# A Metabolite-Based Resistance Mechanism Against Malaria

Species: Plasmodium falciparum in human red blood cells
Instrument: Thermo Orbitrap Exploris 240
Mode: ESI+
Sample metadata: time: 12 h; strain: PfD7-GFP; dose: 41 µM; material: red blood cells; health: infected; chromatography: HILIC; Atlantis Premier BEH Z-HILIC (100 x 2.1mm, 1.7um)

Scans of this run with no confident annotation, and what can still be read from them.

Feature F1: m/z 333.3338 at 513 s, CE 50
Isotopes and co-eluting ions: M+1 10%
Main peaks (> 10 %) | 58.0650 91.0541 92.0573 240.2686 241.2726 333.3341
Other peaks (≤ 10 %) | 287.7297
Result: Likely Benzyl-dimethyl-tetradecylammonium, CCCCCCCCCCCCCC[N+](C)(C)Cc1ccccc1 or a close isomer (C23H42N, [M]+). Class: Benzene and substituted derivatives. The selected precursor is its M+1 isotope peak. Estimated probability 0.90.

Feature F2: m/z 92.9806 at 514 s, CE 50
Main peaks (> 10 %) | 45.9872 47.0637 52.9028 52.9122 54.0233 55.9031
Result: Reads as inorganic or metal-containing ion. Estimated probability 0.65.

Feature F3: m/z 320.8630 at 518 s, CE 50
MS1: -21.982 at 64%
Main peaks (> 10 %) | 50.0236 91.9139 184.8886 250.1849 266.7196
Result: Reads as inorganic or metal-containing ion. Estimated probability 0.65.

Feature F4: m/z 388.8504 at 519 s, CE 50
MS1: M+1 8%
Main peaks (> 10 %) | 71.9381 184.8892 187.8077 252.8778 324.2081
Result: Reads as inorganic or metal-containing ion. Estimated probability 0.65.

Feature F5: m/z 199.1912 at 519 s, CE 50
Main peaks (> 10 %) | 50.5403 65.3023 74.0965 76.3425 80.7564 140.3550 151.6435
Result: Ion formula C10H23N4+; adduct and structure open. Another ion of the same compound would help confirm this. Some main peaks are unassigned, so the spectrum may be mixed. The spectrum may be mixed.

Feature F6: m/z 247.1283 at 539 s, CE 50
Main peaks (> 10 %) | 67.9608 70.0649 [C4H8N+ (loss of C6H11NO5)] 74.0239 [C2H4NO2+ (loss of C8H15NO3)] 86.0967 [C5H12N+ (loss of C5H7NO5)] 90.0552 [C3H8NO2+ (loss of C7H11NO3)] 94.8556 115.0871 [C5H11N2O+ (loss of C5H8O4)] 116.0710 [C5H10NO2+ (loss of C5H9NO3)] 125.1049 144.9926 175.1173 186.7980 187.1071 [C8H15N2O3+ (loss of C2H4O2)] 188.0922 [C8H14NO4+ (loss of C2H5NO)]
Result: Tentative composition C10H19N2O5+. The call may need more than this one scan. Estimated probability 0.73. The spectrum may be mixed.

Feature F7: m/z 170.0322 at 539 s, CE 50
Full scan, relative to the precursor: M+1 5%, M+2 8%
Main peaks (> 10 %) | 50.0499 87.9272 152.0224 [C4H7KN3O+ (loss of H2O)] 170.0324 [C4H9KN3O2+ precursor]
Result: Likely Creatine, CN(CC(=O)O)C(=N)N (C4H9N3O2, [M+K]+). Class: Carboxylic acids and derivatives. Another ion of the same compound would help confirm this. Estimated probability 0.85.

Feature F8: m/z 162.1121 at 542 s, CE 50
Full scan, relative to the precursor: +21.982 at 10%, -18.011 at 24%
Main peaks (> 10 %) | 60.0807 [C3H10N+ (loss of C4H6O3)] 103.0389 [C4H7O3+ (loss of C3H9N)] 113.6129 162.1127 [C7H16NO3+ precursor]
Result: Ion formula C7H16NO3+; adduct and structure open. This scan alone may not settle the call. Estimated probability 0.98.

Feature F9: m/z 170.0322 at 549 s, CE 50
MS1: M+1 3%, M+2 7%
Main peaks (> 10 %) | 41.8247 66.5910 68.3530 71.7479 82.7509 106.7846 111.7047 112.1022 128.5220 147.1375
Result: Ion formula C4H9KN3O2+; adduct and structure open. Another ion of the same compound would help confirm this. Some main peaks are unassigned, so the spectrum may be mixed.

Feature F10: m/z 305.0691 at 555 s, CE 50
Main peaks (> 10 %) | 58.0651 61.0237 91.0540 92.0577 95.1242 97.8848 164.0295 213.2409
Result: Low-mass fragments fit 91.0540 C7H7+, 58.0651 C3H8N+. Commonly read as 91.0540 (benzyl or tropylium), though other structures fit. The spectrum may be mixed.

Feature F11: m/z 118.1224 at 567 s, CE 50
Main peaks (> 10 %) | 55.0541 [C4H7+ (loss of C2H9NO)] 58.0650 [C3H8N+ (loss of C3H8O)] 59.0728 72.0808 [C4H10N+ (loss of C2H6O)] 118.1223 [C6H16NO+ precursor]
Other peaks (≤ 10 %) | 58.0620 86.0963 [C5H12N+ (loss of CH4O)]
Result: Ion formula C6H16NO+; adduct and structure open. Class: Organonitrogen compounds. This scan alone may not settle the call. Estimated probability 0.98. The spectrum may be mixed.

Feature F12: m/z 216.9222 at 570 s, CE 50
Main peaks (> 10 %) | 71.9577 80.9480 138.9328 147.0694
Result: Reads as inorganic or metal-containing ion. Estimated probability 0.65. The spectrum may be mixed.

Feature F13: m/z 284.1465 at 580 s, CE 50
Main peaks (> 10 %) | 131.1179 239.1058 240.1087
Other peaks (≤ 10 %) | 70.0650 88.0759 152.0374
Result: Low-mass fragments fit 131.1179 C6H15N2O+, 88.0759 C4H10NO+. The spectrum may be mixed.

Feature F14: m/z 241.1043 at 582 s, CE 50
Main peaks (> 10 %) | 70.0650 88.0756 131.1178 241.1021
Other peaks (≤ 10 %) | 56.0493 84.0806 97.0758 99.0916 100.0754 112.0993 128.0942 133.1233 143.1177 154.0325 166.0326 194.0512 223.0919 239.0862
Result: Low-mass fragments fit 131.1178 C6H15N2O+, 100.0754 C5H10NO+, 99.0916 C5H11N2+, 97.0758 C5H9N2+, 88.0756 C4H10NO+, 84.0806 C5H10N+, 70.0650 C4H8N+, 56.0493 C3H6N+. Commonly read as 84.0806 (lysine or pipecolate immonium), 70.0650 (proline immonium), though other structures fit. The spectrum may be mixed.

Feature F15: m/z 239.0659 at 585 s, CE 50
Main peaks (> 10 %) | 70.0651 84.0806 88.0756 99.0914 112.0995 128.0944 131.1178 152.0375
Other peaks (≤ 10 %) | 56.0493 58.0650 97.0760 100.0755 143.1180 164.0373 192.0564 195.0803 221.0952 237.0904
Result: Low-mass fragments fit 97.0760 C5H9N2+, 70.0651 C4H8N+. Commonly read as 70.0651 (proline immonium), though other structures fit. The spectrum may be mixed.

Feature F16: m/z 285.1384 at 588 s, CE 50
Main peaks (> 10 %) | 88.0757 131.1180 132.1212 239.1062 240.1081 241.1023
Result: Low-mass fragments fit 131.1180 C6H15N2O+, 88.0757 C4H10NO+. The spectrum may be mixed.

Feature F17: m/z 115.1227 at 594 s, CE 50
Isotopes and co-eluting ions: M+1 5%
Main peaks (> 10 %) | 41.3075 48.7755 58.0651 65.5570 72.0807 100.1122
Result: Ion formula C6H15N2+; adduct and structure open.

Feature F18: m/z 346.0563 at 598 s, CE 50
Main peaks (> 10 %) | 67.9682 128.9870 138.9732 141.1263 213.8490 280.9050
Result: Reads as inorganic or metal-containing ion. Estimated probability 0.65.

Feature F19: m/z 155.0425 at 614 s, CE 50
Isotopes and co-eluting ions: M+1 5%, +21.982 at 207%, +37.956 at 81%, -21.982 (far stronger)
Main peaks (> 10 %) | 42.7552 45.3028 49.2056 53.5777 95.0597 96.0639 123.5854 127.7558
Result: Ion formula C4H8N2NaO3+; adduct and structure open. Another ion of the same compound would help confirm this. Some main peaks are unassigned, so the spectrum may be mixed.

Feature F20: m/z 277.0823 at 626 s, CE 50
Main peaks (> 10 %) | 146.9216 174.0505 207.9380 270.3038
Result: Tentative composition C8H18N2NaO5S+. Another ion of the same compound would help confirm this. Some main peaks are unassigned, so the spectrum may be mixed. The spectrum may be mixed.

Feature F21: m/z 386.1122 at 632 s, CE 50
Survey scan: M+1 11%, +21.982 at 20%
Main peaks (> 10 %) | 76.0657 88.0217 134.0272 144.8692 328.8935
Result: Likely NC(CCSCC1OC(n2cnc3c(O)ncnc32)C(O)C1O)C(=O)O (C14H19N5O6S, [M+H]+). Some main peaks are unassigned, so the spectrum may be mixed.

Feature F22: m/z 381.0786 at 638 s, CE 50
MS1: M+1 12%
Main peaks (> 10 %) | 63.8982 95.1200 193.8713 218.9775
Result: Reads as inorganic or metal-containing ion. Estimated probability 0.65.

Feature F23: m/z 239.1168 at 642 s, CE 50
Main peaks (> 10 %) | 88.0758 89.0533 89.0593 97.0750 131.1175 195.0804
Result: Low-mass fragments fit 131.1175 C6H15N2O+, 89.0593 C4H9O2+, 88.0758 C4H10NO+. Commonly read as 89.0593 (polyethylene glycol unit), though other structures fit. The spectrum may be mixed.

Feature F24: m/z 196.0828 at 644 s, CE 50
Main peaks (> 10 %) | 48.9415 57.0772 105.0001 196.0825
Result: Ion formula C6H15N2O3S+; adduct and structure open. The selected precursor is its M+1 isotope peak.

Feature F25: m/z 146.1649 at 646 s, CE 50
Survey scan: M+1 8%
Main peaks (> 10 %) | 40.7585 50.4019 58.0650 [C3H8N+ (loss of C4H12N2)] 59.7632 72.0807 [C4H10N+ (loss of C3H10N2)] 73.3796 98.7199 112.1121
Result: Likely spermidine, NCCCCNCCCN or a close isomer (C7H19N3, [M+H]+). Class: Organonitrogen compounds. Estimated probability 0.84.
Structure candidates for C7H19N3 [M+H]+, most likely first: spermidine, NCCCCNCCCN 0.49; not listed 0.51
